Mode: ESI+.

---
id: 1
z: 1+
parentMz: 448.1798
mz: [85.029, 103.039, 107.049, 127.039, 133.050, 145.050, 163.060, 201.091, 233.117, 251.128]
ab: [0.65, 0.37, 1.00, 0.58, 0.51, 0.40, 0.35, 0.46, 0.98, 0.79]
label: ["C4H5O2+", "C4H7O3+", "C7H7O+", "C6H7O3+", "C5H9O4+", "C6H9O4+", "C6H11O5+", "C13H13O2+", "C14H17O3+", "C14H19O4+"]
-> Best ion formula, uncertain: C19H30NO11+. Retention 119 s.

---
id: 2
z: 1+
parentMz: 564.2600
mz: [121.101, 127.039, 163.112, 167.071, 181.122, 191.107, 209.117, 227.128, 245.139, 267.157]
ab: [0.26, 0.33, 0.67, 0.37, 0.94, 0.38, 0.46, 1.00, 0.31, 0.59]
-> By mass alone: 127.039 C6H7O3+, 121.101 C9H13+. No formula scored well. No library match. Retention 130 s.

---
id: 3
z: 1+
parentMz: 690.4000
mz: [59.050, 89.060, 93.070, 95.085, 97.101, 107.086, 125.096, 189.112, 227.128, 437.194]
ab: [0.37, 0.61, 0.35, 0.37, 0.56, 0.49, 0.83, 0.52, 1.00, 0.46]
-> By mass alone: 107.086 C8H11+, 97.101 C7H13+, 95.085 C7H11+, 93.070 C7H9+, 89.060 C4H9O2+, 59.050 C3H7O+. Commonly read as 89.060 (polyethylene glycol unit), though other structures fit. No formula scored well. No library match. Retention 221 s.

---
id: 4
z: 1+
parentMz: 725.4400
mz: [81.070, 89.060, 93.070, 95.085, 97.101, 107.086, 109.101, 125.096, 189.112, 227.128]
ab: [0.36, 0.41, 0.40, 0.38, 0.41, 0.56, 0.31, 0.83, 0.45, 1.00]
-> By mass alone: 109.101 C8H13+, 107.086 C8H11+, 97.101 C7H13+, 95.085 C7H11+, 93.070 C7H9+, 89.060 C4H9O2+, 81.070 C6H9+. Commonly read as 89.060 (polyethylene glycol unit), though other structures fit. No formula scored well. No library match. Retention 244 s.

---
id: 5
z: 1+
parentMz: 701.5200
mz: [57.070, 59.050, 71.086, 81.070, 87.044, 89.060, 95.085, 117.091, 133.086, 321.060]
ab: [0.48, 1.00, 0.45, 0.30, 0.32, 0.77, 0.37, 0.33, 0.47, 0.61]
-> By mass alone: 117.091 C6H13O2+, 95.085 C7H11+, 89.060 C4H9O2+, 87.044 C4H7O2+, 81.070 C6H9+, 71.086 C5H11+, 59.050 C3H7O+, 57.070 C4H9+. Commonly read as 89.060 (polyethylene glycol unit), though other structures fit. No formula scored well. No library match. Retention 332 s.

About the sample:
Source: Homo sapiens
Instrument: Q Exactive
Study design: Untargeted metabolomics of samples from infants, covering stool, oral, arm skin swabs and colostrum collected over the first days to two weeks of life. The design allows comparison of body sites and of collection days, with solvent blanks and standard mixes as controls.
Run details: material: arm skin swab; extract: ethanol-water (9:1); method: C18 reverse phase, positive ESI, Q Exactive; time: day 7
Accession: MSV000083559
